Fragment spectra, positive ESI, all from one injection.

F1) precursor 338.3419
[338.3401, 575] C22H44NO+ (precursor)
[321.3132, 399]
[303.3040, 466] C22H39+ (loss of H2O + NH3)
[191.1794, 243]
[163.1476, 374] C12H19+
[156.1379, 197] C9H18NO+
[153.1266, 321] C10H17O+
[149.1329, 447] C11H17+
[142.1221, 243] C8H16NO+
[139.1120, 293] C9H15O+
[135.1166, 999] C10H15+
[128.1053, 296]
[125.0964, 373] C8H13O+
[121.1013, 622] C9H13+
[114.0910, 620] C6H12NO+
[111.1162, 419] C8H15+
[111.0814, 372]
[109.1011, 382] C8H13+
[107.0853, 448] C8H11+
[100.0758, 714] C5H10NO+
[97.1011, 655] C7H13+
[97.0647, 509] C6H9O+
[95.0868, 759]
[93.0707, 347] C7H9+
[83.0864, 849]
[81.0695, 321] C6H9+
[79.0540, 216] C6H7+
[69.0698, 613] C5H9+
Annotation: Ion C22H44NO+, likely [M+H]+ of C22H43NO; structure open. Estimated probability 0.96. RT 588 s.

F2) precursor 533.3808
[533.3807, 999] C30H54NaO6+ (precursor)
[531.3857, 104]
[339.2890, 77] C21H39O3+
[195.0992, 179] C9H16NaO3+
Annotation: Ion C30H54NaO6+, likely [M+Na]+ of C30H54O6; structure open. This scan alone may not settle the call. Estimated probability 0.80. RT 584 s.

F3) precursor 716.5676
[713.5179, 46]
[621.4829, 62]
[599.5057, 61]
[577.5088, 40]
[576.5153, 52]
[575.5036, 43] C37H67O4+
[573.4843, 40]
[555.5154, 158]
[554.5103, 254]
[538.5171, 79] C34H68NO3+
[537.5054, 385]
[536.5043, 999] C34H66NO3+
[534.4918, 68]
[519.4998, 37]
[518.4894, 73]
[516.4781, 52]
[300.2913, 59]
[284.8192, 36]
[283.2840, 68]
[282.2813, 202]
[273.2617, 37]
[272.2611, 129]
[264.2655, 97]
[262.2527, 251] C18H32N+
[184.0723, 59]
[135.1158, 43] C10H15+
[125.0014, 36]
[95.0852, 95] C7H11+
Annotation: Probably HexCer 34:1;O3, C40H77NO9, as [M+H]+. This scan alone may not settle the call. Estimated probability 0.74. RT 610 s.

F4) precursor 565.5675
[565.5674, 64] C36H73N2O2+ (precursor)
[563.3854, 135]
[563.2869, 35]
[562.3947, 44]
[328.3426, 49]
[327.3361, 300] C20H43N2O+
[312.3187, 47]
[311.3145, 334]
[310.3108, 999] C20H40NO+
[309.3259, 272] C20H41N2+
[300.3080, 58]
[299.3051, 284] C18H39N2O+
[284.2868, 37]
[283.2831, 232]
[282.2798, 992] C18H36NO+
[281.2957, 147] C18H37N2+
[277.1374, 34]
[123.0417, 34]
Annotation: [M+H]+ of C36H72N2O2; a weak lead is N-[2-(hexadecanoylamino)ethyl]octadecanamide, CCCCCCCCCCCCCCCCCC(=O)NCCNC(=O)CCCCCCCCCCCCCCC or something close to it. Likely class: Fatty Acyls. Estimated probability 0.52. RT 597 s.
Possible structures for C36H72N2O2 [M+H]+ (probability): N-[2-(hexadecanoylamino)ethyl]octadecanamide, CCCCCCCCCCCCCCCCCC(=O)NCCNC(=O)CCCCCCCCCCCCCCC: 0.49; not listed: 0.51

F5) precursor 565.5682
[565.5652, 102] C36H73N2O2+ (precursor)
[425.3957, 26]
[328.3402, 39]
[327.3389, 176]
[312.3289, 28]
[311.3142, 156]
[310.3111, 899] C20H40NO+
[309.3256, 129] C20H41N2+
[300.3070, 52]
[299.3059, 179] C18H39N2O+
[284.2825, 24]
[283.2825, 191]
[282.2795, 999] C18H36NO+
[282.2247, 26]
[281.2946, 148] C18H37N2+
[267.2709, 29]
[267.1234, 24]
[209.0786, 22]
[184.8869, 25]
[135.0019, 21]
[121.0617, 23]
[90.9755, 23]
Annotation: [M+H]+ of C36H72N2O2; a weak lead is N-[2-(hexadecanoylamino)ethyl]octadecanamide, CCCCCCCCCCCCCCCCCC(=O)NCCNC(=O)CCCCCCCCCCCCCCC or something close to it. Estimated probability 0.52. RT 572 s.
Possible structures for C36H72N2O2 [M+H]+ (probability): N-[2-(hexadecanoylamino)ethyl]octadecanamide, CCCCCCCCCCCCCCCCCC(=O)NCCNC(=O)CCCCCCCCCCCCCCC: 0.49; not listed: 0.51

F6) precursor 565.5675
[565.5677, 91] C36H73N2O2+ (precursor)
[563.4621, 11]
[563.3802, 12]
[548.5626, 11]
[328.3394, 44]
[327.3368, 200] C20H43N2O+
[312.3153, 20]
[311.3148, 262]
[310.3108, 999] C20H40NO+
[309.3279, 225]
[301.3097, 14]
[300.3046, 49]
[299.3059, 242] C18H39N2O+
[284.2875, 14]
[283.2824, 201]
[282.2798, 986] C18H36NO+
[281.2943, 170] C18H37N2+
[267.2662, 14]
[123.0421, 18]
Annotation: [M+H]+ of C36H72N2O2; a weak lead is N-[2-(hexadecanoylamino)ethyl]octadecanamide, CCCCCCCCCCCCCCCCCC(=O)NCCNC(=O)CCCCCCCCCCCCCCC or something close to it. Likely class: Fatty Acyls. Estimated probability 0.52. RT 587 s.
Possible structures for C36H72N2O2 [M+H]+ (probability): N-[2-(hexadecanoylamino)ethyl]octadecanamide, CCCCCCCCCCCCCCCCCC(=O)NCCNC(=O)CCCCCCCCCCCCCCC: 0.49; not listed: 0.51

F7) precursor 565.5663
[565.5645, 132] C36H73N2O2+ (precursor)
[563.3941, 18]
[425.3971, 55]
[346.7880, 21]
[328.3411, 55]
[327.3358, 141] C20H43N2O+
[311.3157, 163]
[310.3104, 999] C20H40NO+
[309.3264, 176] C20H41N2+
[300.3102, 73]
[299.3071, 261]
[284.2875, 31]
[283.2835, 214]
[282.2791, 956] C18H36NO+
[282.2244, 21]
[281.2960, 145] C18H37N2+
[213.1472, 19]
[153.0516, 25]
[123.0376, 21]
[109.0997, 19]
Annotation: Ion formula probably C36H73N2O2+. This spectrum alone may not be enough to confirm it. Estimated probability 0.83. RT 574 s.
Possible structures for C36H72N2O2 [M+H]+ (probability): N-[2-(hexadecanoylamino)ethyl]octadecanamide, CCCCCCCCCCCCCCCCCC(=O)NCCNC(=O)CCCCCCCCCCCCCCC: 0.11; CCCCCCCCCCCCCCCC(=O)NCCN(CC)C(=O)CCCCCCCCCCCCCCC (in silico): 0.05; not listed: 0.84

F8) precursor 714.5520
[697.5444, 28]
[696.5407, 51] C40H74NO8+ (loss of H2O)
[535.4916, 54]
[534.4872, 138] C34H64NO3+
[519.4942, 15]
[518.4899, 51]
[517.4803, 69]
[516.4780, 180] C34H62NO2+
[505.4800, 20]
[504.4771, 47] C33H62NO2+
[281.2677, 23]
[280.2631, 119] C18H34NO+
[273.2622, 13]
[272.2583, 51] C16H34NO2+
[264.2614, 26]
[263.2562, 215]
[262.2530, 999] C18H32N+
[254.2475, 15]
[251.2548, 19]
[250.2530, 106] C17H32N+
[245.2263, 37]
[234.2284, 10]
[233.2265, 37]
[135.1168, 16]
[133.1010, 10]
[121.1015, 19]
Annotation: Tentatively the lipid HexCer 34:2;O3 (C40H75NO9, [M+H]+). Estimated probability 0.53. RT 598 s.

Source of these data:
Source given for the study: food metagenome
MS platform: maXis
Preparation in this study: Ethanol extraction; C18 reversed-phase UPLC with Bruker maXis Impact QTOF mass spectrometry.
Study design: Untargeted metabolomics of food samples from a human diet study, extracted with ethanol and analysed by LC-MS on a QTOF instrument.
Sample metadata: extract: ethanol; method: C18 RP-UPLC, Bruker maXis Impact QTOF; material: food
Study: ONR - Human Diet - QTOF
